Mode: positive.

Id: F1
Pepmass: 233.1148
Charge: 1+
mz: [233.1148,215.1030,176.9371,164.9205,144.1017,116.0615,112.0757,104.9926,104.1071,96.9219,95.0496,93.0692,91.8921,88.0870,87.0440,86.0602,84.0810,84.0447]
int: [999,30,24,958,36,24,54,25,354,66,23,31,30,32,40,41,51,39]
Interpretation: The ion is C12H18NaO3+. This ion alone may not settle the call. Elutes at 0.6 min.

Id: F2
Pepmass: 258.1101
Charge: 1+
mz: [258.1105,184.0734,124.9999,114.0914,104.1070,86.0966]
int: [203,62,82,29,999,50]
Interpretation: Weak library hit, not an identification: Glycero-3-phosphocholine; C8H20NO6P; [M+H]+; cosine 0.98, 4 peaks. Candidate ion formulas, none certain: C8H21NO6P+, score 0.72; C10H21KNO4+, score 0.13; C13H17NNaO3+, score 0.08. Under C8H21NO6P+: fragment formulas: 184.0734 C5H15NO4P+, 124.9999 C2H6O4P+, 104.1070 C5H14NO+, 86.0966 C5H12N+. Elutes at 0.6 min.

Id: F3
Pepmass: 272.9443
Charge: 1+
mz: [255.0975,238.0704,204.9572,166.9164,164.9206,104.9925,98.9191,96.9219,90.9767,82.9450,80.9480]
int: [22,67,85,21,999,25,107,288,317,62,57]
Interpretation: Reads as inorganic or metal-containing ion. This scan alone may not settle the call. (p = 0.78). Elutes at 0.6 min.

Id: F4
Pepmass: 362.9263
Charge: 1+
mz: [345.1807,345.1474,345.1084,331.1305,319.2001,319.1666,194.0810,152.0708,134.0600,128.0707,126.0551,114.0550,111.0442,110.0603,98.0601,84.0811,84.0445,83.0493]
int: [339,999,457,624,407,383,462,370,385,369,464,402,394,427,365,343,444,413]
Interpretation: Reads as inorganic or metal-containing ion. This scan alone may not settle the call. (p = 0.78). Elutes at 0.7 min.

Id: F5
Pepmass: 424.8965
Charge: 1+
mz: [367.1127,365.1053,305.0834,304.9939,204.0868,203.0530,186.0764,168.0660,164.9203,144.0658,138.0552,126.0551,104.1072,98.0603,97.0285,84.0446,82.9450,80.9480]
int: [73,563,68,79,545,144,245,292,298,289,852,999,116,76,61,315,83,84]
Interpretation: Reads as inorganic or metal-containing ion. This scan alone may not settle the call. (p = 0.78). Elutes at 0.6 min.

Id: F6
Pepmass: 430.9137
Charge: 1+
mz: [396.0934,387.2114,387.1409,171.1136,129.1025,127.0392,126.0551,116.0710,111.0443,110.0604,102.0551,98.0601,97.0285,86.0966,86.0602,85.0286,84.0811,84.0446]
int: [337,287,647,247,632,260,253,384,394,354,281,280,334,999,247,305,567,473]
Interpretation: Reads as inorganic or metal-containing ion. This scan alone may not settle the call. (p = 0.78). Elutes at 0.7 min.

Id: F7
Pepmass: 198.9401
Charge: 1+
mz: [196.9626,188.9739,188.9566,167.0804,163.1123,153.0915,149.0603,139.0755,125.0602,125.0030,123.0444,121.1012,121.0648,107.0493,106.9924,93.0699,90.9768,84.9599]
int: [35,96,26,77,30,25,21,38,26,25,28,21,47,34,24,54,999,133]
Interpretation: Reads as inorganic or metal-containing ion. (p = 0.80). Elutes at 0.6 min.

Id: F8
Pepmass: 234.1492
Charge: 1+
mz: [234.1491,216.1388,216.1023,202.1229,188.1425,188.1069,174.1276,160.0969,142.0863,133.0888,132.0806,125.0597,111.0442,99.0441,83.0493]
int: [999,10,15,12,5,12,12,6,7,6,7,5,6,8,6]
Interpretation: The ion is C14H20NO2+. (p = 0.99). Elutes at 0.7 min.
Peaks: 83.0493: C5H7O+ | 99.0441: C5H7O2+ | 111.0442: C6H7O2+ | 125.0597: C7H9O2+ | 132.0806: C9H10N+ | 142.0863: C7H12NO2+ (loss of C7H8) | 174.1276: C12H16N+ (loss of C2H4O2) | 188.1069: C12H14NO+ (loss of C2H6O) | 202.1229: C13H16NO+ (loss of CH4O) | 216.1388: C14H18NO+ (loss of H2O) | 234.1491: C14H20NO2+ precursor

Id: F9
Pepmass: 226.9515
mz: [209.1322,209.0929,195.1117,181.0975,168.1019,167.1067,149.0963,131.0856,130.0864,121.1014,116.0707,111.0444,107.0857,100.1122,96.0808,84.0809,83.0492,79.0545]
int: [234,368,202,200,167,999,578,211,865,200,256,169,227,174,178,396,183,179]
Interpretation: Reads as inorganic or metal-containing ion. This scan alone may not settle the call. (p = 0.78). Elutes at 0.7 min.

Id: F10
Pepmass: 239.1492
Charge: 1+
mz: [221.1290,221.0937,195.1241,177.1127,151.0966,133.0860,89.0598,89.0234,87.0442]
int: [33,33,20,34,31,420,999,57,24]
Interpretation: [M+H]+ of C10H22O6; best candidate, uncertain: pentaethylene glycol, OCCOCCOCCOCCOCCO. Likely class: Organooxygen compounds. (p = 0.52). Elutes at 0.7 min.
Structure candidates for C10H22O6 [M+H]+, most likely first: pentaethylene glycol, OCCOCCOCCOCCOCCO: 52% | not listed: 48%
Peaks: 89.0234: C3H5O3+ | 89.0598: C4H9O2+

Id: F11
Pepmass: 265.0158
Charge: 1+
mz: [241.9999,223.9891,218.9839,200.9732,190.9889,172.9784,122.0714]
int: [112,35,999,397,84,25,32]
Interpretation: Reads as metal adduct ion. (p = 0.66). Elutes at 0.6 min.

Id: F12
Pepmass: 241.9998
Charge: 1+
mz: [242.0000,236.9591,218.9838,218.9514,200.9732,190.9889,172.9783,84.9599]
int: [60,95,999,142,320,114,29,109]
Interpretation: Reads as inorganic or metal-containing ion. (p = 0.80). Elutes at 0.6 min.

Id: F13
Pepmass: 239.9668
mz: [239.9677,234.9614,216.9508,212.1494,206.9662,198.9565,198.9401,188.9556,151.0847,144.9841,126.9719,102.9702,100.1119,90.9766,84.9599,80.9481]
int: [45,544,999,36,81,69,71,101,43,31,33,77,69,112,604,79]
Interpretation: Reads as inorganic or metal-containing ion. (p = 0.80). Elutes at 0.6 min.

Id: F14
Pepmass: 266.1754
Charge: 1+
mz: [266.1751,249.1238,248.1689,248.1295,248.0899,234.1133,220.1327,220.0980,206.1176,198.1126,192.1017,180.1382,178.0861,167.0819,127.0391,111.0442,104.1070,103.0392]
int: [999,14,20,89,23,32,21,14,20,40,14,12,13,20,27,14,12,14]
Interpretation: Tentative composition C15H24NO3+. Elutes at 0.7 min.

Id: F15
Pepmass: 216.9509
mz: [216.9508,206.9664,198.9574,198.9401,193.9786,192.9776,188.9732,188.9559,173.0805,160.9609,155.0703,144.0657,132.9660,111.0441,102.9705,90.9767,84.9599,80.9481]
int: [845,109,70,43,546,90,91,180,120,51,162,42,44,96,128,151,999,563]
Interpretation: Reads as inorganic or metal-containing ion. (p = 0.80). Elutes at 0.6 min.

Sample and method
Source given for the study: Ocean Environmental Samples
Mass spectrometer: Q Exactive
Setting: ocean, CCE P2107 cruise
Method: Q Exactive
Data set: 220420 CCEP2107JA EnvMetabOrbi
Accession: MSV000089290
